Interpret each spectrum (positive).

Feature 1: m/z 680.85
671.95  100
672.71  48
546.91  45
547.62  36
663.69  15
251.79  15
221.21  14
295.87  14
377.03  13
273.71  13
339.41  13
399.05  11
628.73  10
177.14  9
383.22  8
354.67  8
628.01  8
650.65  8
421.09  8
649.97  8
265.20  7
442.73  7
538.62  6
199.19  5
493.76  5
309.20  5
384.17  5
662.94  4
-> Reads as inorganic or metal-containing ion. It comes off at 50.9 min.

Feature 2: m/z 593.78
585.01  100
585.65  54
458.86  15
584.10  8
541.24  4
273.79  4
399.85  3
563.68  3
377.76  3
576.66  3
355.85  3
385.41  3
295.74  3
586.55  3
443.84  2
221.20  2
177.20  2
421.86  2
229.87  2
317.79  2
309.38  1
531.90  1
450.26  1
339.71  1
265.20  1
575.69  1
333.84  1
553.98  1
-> Reads as inorganic or metal-containing ion. It comes off at 42.1 min.

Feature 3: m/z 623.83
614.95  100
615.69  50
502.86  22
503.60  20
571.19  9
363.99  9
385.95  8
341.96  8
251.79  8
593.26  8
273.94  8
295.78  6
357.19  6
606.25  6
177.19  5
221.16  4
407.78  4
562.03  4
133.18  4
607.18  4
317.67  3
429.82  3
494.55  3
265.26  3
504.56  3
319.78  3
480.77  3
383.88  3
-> Reads as inorganic or metal-containing ion. It comes off at 47.4 min.

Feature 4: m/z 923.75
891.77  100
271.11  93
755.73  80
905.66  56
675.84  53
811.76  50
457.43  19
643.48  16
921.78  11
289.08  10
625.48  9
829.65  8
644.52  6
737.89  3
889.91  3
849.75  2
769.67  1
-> Ion formula probably C57H104KO6+. It comes off at 41.4 min.

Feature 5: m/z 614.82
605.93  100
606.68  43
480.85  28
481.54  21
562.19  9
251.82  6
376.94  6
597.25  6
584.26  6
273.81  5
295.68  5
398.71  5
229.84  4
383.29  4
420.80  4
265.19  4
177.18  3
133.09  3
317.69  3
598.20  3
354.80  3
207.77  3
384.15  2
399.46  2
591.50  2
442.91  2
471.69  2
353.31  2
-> Reads as inorganic or metal-containing ion. It comes off at 45.6 min.

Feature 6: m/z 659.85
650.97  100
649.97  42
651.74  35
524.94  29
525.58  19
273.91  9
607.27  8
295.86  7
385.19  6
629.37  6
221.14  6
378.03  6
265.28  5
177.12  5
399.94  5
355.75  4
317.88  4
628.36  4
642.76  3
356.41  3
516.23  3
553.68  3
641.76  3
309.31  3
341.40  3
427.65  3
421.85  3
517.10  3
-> Reads as inorganic or metal-containing ion. It comes off at 48.6 min.

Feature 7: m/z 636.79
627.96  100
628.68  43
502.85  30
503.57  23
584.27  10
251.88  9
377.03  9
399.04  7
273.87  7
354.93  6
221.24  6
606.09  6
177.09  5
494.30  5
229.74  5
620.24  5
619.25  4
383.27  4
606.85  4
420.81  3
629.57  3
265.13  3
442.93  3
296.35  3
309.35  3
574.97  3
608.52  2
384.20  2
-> Reads as inorganic or metal-containing ion. It comes off at 47.5 min.

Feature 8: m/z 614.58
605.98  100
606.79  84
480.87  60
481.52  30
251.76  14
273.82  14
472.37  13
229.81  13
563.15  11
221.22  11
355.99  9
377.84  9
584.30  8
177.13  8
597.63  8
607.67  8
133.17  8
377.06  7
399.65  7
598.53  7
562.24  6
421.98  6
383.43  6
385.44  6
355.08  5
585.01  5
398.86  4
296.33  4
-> Reads as inorganic or metal-containing ion. It comes off at 44.9 min.

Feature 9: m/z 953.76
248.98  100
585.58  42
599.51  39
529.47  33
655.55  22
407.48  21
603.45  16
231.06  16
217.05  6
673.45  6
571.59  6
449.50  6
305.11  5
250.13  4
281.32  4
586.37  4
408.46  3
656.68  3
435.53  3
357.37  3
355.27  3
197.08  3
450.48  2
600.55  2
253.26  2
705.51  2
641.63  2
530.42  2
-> Ion formula probably C61H102NaO6+. It comes off at 38.7 min.

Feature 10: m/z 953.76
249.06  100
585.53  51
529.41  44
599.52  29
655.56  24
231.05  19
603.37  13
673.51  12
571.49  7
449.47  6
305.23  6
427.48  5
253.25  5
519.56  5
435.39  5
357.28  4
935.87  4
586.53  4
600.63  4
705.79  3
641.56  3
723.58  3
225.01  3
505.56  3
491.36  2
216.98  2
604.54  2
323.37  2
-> Ion formula probably C61H102NaO6+. It comes off at 38.8 min.

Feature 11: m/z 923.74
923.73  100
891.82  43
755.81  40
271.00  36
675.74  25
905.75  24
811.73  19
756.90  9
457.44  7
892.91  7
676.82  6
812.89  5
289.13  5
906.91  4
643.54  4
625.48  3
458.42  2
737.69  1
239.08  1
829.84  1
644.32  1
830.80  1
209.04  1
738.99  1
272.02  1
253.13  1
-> Ion formula probably C57H104KO6+. It comes off at 40.8 min.

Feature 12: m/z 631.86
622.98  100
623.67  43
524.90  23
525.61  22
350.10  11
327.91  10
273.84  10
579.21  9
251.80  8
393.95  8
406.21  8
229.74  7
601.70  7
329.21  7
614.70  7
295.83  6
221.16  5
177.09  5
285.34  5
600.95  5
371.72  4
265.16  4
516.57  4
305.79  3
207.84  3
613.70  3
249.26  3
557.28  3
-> Reads as inorganic or metal-containing ion. It comes off at 50.5 min.

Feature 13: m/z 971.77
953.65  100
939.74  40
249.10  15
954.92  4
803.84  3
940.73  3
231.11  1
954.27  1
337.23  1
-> Ion formula probably C61H104NaO7+. Another ion of the same compound would help confirm this. It comes off at 38.7 min.

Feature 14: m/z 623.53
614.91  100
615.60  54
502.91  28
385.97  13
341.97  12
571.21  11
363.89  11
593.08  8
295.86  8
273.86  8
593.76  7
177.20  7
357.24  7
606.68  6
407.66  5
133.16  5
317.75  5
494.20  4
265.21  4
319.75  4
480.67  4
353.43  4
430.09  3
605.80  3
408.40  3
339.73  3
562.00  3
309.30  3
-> Reads as inorganic or metal-containing ion. It comes off at 47.5 min.

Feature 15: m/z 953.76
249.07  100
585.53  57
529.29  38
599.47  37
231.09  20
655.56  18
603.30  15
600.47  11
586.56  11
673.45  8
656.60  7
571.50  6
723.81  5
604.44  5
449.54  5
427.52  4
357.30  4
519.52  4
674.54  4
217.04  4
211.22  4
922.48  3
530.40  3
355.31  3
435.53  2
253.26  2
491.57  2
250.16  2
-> Ion formula probably C61H102NaO6+. It comes off at 38.6 min.

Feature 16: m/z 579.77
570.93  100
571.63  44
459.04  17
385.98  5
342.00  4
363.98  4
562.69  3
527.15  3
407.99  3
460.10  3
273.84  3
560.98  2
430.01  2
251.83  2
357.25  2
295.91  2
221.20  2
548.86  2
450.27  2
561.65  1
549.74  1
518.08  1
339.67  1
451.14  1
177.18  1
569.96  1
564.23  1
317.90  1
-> Reads as inorganic or metal-containing ion. It comes off at 43.7 min.

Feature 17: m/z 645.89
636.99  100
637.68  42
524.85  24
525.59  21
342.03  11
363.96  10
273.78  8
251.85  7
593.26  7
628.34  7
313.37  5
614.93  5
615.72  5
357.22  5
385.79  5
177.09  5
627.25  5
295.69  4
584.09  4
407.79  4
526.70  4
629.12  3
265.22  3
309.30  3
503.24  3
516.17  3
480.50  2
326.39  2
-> Reads as inorganic or metal-containing ion. It comes off at 49.6 min.

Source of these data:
Species: Natrarchaeobius haloalkaliphilus
MS platform: LTQ XL
Material: archaeal biomass lipid extract
Setting: hypersaline lake isolate
Data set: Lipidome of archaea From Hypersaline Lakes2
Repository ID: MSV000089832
